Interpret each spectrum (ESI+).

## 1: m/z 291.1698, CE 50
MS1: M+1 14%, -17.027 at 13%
98.0600 17 C5H8NO+
98.0964 100 C6H12N+
99.0806 11 C6H11O+
111.1051 10
134.0635 14
Interpretation: Likely formula C16H22N2O3 ([M+H]+, ion C16H23N2O3+). Eluted at 19.7 min.
Structure candidates for C16H22N2O3 [M+H]+, most likely first: ethyl piperidinoacetylaminobenzoate, CCOC(=O)c1ccc(NC(=O)CN2CCCCC2)cc1 0.41 | not listed 0.59

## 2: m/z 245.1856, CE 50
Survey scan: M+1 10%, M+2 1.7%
69.0695 7 C5H9+
70.0650 25 C4H8N+
86.0962 100 C5H12N+
98.0605 8 C5H8NO+
120.0806 8 C8H10N+
177.1017 6
181.0958 6
217.1313 6
Interpretation: [M+H]+ of C12H24N2O3; a weak lead is H-Leu-Ile-OH, CCC(C)C(NC(=O)C(N)CC(C)C)C(=O)O or something close to it. Class: Carboxylic acids and derivatives. Eluted at 19.7 min.

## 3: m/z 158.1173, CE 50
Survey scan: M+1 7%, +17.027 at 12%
56.0495 49 C3H6N+
69.0699 22 C5H9+ loss of C3H7NO2
112.1119 100 C7H14N+ loss of CH2O2
158.1170 33 C8H16NO2+ precursor
Interpretation: Likely formula C8H15NO2 ([M+H]+, ion C8H16NO2+). Class: Carboxylic acids and derivatives. Eluted at 19.7 min.
Structure candidates for C8H15NO2 [M+H]+, most likely first: 2-(3-methylpyrrolidin-1-yl)propanoic acid, CC1CCN(C(C)C(=O)O)C1 0.07 | 2,4,5-trimethylpyrrolidine-2-carboxylic acid, CC1CC(C)(C(=O)O)NC1C 0.03 | 2-piperidin-1-ylpropanoic acid, CC(C(=O)O)N1CCCCC1 0.03 | not listed 0.87

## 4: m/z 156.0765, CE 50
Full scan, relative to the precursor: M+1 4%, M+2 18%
43.0383 11
83.0606 12 C4H7N2+ (piece *Cc1c[nH]cn1)
86.0956 12
110.0709 100 C5H8N3+ histidine immonium
114.9173 12
141.9117 13
144.9134 14
Interpretation: [M+H]+ of C6H9N3O2, probably histidine, NC(Cc1c[nH]cn1)C(=O)O. Class: Carboxylic acids and derivatives. A better scan would help confirm this. Eluted at 19.7 min.
Structure candidates for C6H9N3O2 [M+H]+, most likely first: histidine, NC(Cc1c[nH]cn1)C(=O)O 0.72 | not listed 0.28

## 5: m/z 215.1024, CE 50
70.0650 100 C4H8N+
72.0807 2
Interpretation: Likely formula C9H14N2O4 ([M+H]+, ion C9H15N2O4+). Class: Carboxylic acids and derivatives. The spectrum may be mixed. Eluted at 19.7 min.

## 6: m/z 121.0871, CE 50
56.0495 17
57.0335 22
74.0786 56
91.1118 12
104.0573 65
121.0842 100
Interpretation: Fragments with one fitting formula: 56.0495 C3H6N+. The spectrum may be mixed. Eluted at 19.7 min.

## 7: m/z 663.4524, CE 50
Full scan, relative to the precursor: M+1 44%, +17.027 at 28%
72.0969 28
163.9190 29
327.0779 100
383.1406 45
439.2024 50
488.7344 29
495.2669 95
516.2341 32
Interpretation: Ion formula C42H64O4P+; adduct and structure open. Eluted at 19.7 min.

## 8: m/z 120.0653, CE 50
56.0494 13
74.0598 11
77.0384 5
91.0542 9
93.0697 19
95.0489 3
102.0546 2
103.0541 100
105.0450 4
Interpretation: Ion formula C4H10NO3+; adduct and structure open. The spectrum may be mixed. Eluted at 19.7 min.

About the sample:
Sample origin: Escherichia coli
Acquired on: Thermo Orbitrap Exploris 240
Strain: clinical isolate
Time: 4 h
Material: culture supernatant
Treatment: untreated growth control
Data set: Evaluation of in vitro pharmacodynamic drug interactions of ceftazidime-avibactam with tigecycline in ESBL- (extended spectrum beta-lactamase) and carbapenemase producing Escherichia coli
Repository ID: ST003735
